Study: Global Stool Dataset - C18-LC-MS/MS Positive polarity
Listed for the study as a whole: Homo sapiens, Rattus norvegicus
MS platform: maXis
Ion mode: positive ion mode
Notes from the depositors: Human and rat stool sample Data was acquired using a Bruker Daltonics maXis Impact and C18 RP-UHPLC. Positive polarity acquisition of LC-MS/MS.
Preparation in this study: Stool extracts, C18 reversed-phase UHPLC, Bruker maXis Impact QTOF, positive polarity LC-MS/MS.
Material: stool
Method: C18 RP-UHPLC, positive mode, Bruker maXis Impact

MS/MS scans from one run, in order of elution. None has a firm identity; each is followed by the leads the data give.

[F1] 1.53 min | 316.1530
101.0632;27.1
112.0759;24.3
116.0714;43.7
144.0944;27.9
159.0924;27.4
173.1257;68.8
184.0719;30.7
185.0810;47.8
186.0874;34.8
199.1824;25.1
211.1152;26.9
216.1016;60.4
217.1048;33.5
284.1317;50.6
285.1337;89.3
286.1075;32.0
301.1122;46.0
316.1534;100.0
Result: Small ions: 116.0714 C5H10NO2+. No formula scored well. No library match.

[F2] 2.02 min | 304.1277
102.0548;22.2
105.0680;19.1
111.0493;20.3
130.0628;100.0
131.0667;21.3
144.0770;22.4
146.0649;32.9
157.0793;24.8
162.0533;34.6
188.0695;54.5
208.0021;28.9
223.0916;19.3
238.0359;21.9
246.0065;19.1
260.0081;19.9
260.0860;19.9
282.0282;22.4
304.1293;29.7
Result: Small ions: 102.0548 C4H8NO2+. No formula scored well. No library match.

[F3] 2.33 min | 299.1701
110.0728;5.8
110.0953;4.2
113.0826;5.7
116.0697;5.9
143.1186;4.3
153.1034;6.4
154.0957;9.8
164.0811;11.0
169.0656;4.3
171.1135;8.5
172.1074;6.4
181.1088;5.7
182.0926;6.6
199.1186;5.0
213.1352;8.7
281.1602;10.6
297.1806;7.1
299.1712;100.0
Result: Neutral losses: H2O to 281.1602. Small ions: 143.1186 C7H15N2O+, 116.0697 C5H10NO2+. No formula scored well. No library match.

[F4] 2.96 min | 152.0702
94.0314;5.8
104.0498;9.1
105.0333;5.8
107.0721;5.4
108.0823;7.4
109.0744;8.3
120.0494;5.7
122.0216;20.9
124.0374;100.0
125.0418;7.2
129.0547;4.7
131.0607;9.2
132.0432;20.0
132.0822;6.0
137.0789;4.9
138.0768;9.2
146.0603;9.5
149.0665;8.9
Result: Composition C8H10NO2+; not identified further. Much of the strong signal is not assigned to this ion.

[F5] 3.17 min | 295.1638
91.0553;14.4
107.0437;6.8 (C2H7N2O3+ (C13H16O lost))
110.0471;8.3
119.0499;31.2 (C8H7O+ (C7H16N2O3 lost))
129.1012;10.3 (C6H13N2O+ (C9H10O3 lost))
136.0763;100.0 (C8H10NO+ (C7H13NO3 lost))
137.0789;16.1
138.0928;7.2
138.1251;7.4
152.0823;7.8
160.0776;10.4
173.0680;7.6
177.1041;6.9
180.0921;8.0
197.1285;6.7 (C10H17N2O2+ (C5H6O2 lost))
199.0745;7.1 (C13H11O2+ (C2H12N2O2 lost))
248.1396;7.1
295.1642;7.9 (precursor)
Result: C15H23N2O4+; most likely C15H22N2O4 as [M+H]+. No structure assigned. Likely class: Carboxylic acids and derivatives. (p = 0.80)

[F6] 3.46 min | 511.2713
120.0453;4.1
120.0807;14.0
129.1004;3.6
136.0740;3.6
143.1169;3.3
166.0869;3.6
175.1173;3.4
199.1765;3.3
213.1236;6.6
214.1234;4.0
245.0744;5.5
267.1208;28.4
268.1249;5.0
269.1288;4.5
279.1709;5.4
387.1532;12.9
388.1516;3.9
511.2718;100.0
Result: Small ions: 166.0869 C9H12NO2+, 120.0807 C8H10N+. Commonly read as 120.0807 (phenylalanine immonium), though other structures fit. No formula scored well. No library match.

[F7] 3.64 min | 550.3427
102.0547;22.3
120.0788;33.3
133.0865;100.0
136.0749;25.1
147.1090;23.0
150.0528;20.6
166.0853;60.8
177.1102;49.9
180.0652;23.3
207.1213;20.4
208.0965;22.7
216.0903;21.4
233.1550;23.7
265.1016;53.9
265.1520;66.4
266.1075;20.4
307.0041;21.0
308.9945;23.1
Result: Small ions: 102.0547 C4H8NO2+. No formula scored well. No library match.

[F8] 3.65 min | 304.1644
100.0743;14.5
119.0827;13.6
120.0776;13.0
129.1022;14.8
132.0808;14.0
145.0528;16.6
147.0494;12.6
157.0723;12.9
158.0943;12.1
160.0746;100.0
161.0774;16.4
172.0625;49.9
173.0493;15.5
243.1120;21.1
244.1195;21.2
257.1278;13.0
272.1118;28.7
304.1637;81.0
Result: Small ions: 132.0808 C9H10N+. Candidate ion formulas, none certain: C16H22N3O3+, score 0.13. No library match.

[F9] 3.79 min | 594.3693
120.0803;15.5
129.1012;12.2
133.0845;100.0 (C6H13O3+)
134.0911;12.9
145.0851;21.6 (C7H13O3+)
164.0712;16.4 (C9H10NO2+)
173.1255;12.2
177.1104;72.4 (C8H17O4+)
185.1337;15.4
207.1172;15.6 (C16H15+)
215.1290;13.2 (C14H17NO+•)
217.1164;17.7
219.1259;14.3 (C13H17NO2+•)
221.1481;12.5
351.1820;14.6
577.3399;40.9 (C25H53O14+ (NH3 lost))
578.3550;12.4
592.2748;17.5
Result: C25H56NO14+; most likely C25H52O14 as [M+NH4]+. No structure assigned. This scan alone may not settle the call. (p = 0.91).
Ranked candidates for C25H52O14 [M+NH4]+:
OCCOCCOCCOCCOCCOCCOCC(O)COCCOCCOCCOCCOCCO (in silico): 12%
COC(O)COCCOCCOCCOCCOCCOCCOCCOCCOCCOCCOCCO: 7%
not listed: 81%

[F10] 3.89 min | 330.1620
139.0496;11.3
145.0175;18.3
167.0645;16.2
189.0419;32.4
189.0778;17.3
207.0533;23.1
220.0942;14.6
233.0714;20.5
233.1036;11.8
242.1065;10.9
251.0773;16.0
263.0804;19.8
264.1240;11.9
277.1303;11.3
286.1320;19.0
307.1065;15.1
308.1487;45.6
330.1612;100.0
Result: Reads as metal adduct ion. (p = 0.60)

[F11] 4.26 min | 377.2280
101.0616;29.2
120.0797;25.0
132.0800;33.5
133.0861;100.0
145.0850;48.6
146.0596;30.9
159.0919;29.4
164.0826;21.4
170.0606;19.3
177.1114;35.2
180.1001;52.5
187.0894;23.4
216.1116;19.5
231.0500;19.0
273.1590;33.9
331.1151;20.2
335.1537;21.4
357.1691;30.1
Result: Small ions: 132.0800 C9H10N+. Candidate ion formulas, none certain: C17H33N2O7+, score 0.18. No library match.

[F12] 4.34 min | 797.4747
101.0587;11.5 (C5H9O2+)
131.0692;8.5 (C6H11O3+)
133.0857;100.0 (C6H13O3+)
134.0880;8.0
145.0864;14.1 (C7H13O3+)
171.1002;5.9 (C9H15O3+)
175.0966;9.6 (C8H15O4+)
177.1114;78.4 (C8H17O4+)
180.1023;4.4
189.1102;7.6
215.1277;10.4 (C11H19O4+)
221.1375;23.4 (C10H21O5+)
233.1369;11.0 (C11H21O5+)
265.1645;7.0 (C12H25O6+)
283.1728;4.7 (C12H27O7+)
321.1890;7.3 (C15H29O7+)
353.2125;4.9 (C23H29O3+)
797.4702;4.9 (precursor)
Result: Ion formula probably C35H73O19+. (p = 0.61)

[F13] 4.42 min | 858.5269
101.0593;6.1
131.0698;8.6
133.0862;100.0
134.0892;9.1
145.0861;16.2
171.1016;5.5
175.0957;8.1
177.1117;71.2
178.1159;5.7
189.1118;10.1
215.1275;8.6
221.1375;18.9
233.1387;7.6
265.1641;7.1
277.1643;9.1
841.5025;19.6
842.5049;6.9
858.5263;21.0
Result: Neutral losses: NH3 to 841.5025. Small ions: 145.0861 C7H13O3+, 133.0862 C6H13O3+. Commonly read as 133.0862 (polyethylene glycol unit), though other structures fit. No formula scored well. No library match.

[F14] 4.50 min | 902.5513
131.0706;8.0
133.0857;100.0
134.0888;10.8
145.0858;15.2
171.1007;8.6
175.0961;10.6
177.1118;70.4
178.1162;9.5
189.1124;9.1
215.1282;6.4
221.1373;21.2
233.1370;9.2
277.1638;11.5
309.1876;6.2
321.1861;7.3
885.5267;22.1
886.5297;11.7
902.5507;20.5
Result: Neutral losses: NH3 to 885.5267. Small ions: 131.0706 C6H11O3+. No formula scored well. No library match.

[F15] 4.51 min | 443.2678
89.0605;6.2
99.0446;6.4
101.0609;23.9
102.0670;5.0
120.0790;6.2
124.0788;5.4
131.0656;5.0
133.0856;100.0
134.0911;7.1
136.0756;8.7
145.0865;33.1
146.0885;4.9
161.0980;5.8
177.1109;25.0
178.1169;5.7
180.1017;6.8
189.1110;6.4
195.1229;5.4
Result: Small ions: 99.0446 C5H7O2+, 89.0605 C4H9O2+. No formula scored well. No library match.

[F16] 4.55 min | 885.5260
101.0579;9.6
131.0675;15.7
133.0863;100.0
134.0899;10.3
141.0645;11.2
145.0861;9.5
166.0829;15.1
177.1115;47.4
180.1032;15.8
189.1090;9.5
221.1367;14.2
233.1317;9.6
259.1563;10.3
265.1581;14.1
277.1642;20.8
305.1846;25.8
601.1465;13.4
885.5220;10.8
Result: Small ions: 145.0861 C7H13O3+, 133.0863 C6H13O3+. Commonly read as 133.0863 (polyethylene glycol unit), though other structures fit. No formula scored well. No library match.

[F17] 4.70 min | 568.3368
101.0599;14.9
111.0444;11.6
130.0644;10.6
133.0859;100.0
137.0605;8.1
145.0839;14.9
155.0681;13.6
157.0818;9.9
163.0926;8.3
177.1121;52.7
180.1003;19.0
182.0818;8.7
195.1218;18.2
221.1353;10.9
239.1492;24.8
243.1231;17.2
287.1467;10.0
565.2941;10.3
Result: Small ions: 137.0605 C8H9O2+, 130.0644 C9H8N+, 111.0444 C6H7O2+. No formula scored well. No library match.

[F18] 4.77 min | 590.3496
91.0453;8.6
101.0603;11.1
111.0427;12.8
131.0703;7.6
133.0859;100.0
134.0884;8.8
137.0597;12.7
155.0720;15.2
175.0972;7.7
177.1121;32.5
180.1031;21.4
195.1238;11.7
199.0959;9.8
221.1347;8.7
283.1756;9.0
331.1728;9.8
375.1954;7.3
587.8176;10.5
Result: Small ions: 101.0603 C5H9O2+. No formula scored well. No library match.

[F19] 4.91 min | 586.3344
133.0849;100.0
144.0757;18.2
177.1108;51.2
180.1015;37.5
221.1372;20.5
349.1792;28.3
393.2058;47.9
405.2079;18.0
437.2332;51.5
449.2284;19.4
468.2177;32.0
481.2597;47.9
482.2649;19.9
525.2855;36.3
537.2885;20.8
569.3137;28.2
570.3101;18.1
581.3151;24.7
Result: Small ions: 144.0757 C5H10N3O2+. No formula scored well. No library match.

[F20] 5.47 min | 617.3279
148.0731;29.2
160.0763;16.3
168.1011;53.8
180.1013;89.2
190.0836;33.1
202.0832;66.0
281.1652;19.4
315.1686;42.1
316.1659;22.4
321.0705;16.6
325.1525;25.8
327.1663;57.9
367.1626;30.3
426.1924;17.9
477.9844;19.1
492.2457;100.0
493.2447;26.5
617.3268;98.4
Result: No formula scored well. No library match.

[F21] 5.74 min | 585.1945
161.0585;43.4 (C10H9O2+)
180.1018;36.2
182.1159;13.7
203.0690;55.7 (C12H11O3+)
221.0780;25.7
259.0973;19.6 (C15H15O4+)
283.0948;48.0 (C17H15O4+)
301.1068;100.0 (C17H17O5+)
302.1097;31.2
311.0908;19.4 (C18H15O5+)
325.1050;99.6 (C19H17O5+)
326.1104;45.6
327.1186;13.7
329.0998;18.5 (C18H17O6+)
329.1838;15.5
343.1161;97.4 (C19H19O6+)
344.1209;52.4
470.2612;44.6
Result: Ion formula probably C30H33O12+. (p = 0.73)

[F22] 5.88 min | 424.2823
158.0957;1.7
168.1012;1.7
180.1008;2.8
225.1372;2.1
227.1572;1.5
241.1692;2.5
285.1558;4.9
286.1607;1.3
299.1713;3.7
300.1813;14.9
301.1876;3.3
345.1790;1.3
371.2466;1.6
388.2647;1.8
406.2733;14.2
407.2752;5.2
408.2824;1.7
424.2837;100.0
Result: Neutral losses: H2O to 406.2733. Small ions: 158.0957 C11H12N+. No formula scored well. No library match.

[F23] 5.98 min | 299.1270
103.0544;14.5 (C8H7+ (C10H12O4 lost))
105.0697;25.7 (C8H9+ (C10H10O4 lost))
107.0485;100.0 (C7H7O+ (piece *Cc1cccc(O)c1))
115.0514;8.9
119.0488;10.4 (C8H7O+ (C10H12O3 lost))
131.0847;11.6 (C10H11+ (C8H8O4 lost))
133.0644;62.1 (C9H9O+ (C9H10O3 lost))
141.0746;9.2
144.0532;9.9
145.0656;64.8 (C10H9O+ (C8H10O3 lost))
149.0581;10.4
157.0986;8.1
159.0786;15.5
202.0769;10.7 (C16H10+•)
245.0926;19.1
246.1041;8.2
248.0789;8.7
263.1075;9.7 (C18H15O2+ (2 H2O lost))
Result: Likely Enterolactone, O=C1OCC(Cc2cccc(O)c2)C1Cc1cccc(O)c1 (C18H18O4, [M+H]+). Likely class: Furanoid lignans. (p = 0.80).
Ranked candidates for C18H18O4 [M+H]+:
Enterolactone, O=C1OCC(Cc2cccc(O)c2)C1Cc1cccc(O)c1: 80%
4,5-bis[(3-hydroxyphenyl)methyl]oxolan-3-one, O=C1COC(Cc2cccc(O)c2)C1Cc1cccc(O)c1: 8%
not listed: 12%

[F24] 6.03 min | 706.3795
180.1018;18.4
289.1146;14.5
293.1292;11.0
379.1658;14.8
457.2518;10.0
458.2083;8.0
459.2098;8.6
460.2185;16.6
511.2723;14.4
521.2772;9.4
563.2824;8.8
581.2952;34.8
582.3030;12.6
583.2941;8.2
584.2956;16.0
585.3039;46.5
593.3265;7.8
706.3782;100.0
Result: No formula scored well. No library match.

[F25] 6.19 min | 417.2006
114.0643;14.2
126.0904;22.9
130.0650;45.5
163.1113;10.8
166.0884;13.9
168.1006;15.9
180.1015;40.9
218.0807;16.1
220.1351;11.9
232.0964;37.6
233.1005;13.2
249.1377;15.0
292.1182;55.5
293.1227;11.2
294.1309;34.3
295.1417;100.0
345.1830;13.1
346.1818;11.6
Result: Small ions: 130.0650 C9H8N+. Commonly read as 130.0650 (indole methylene), though other structures fit. No formula scored well. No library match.
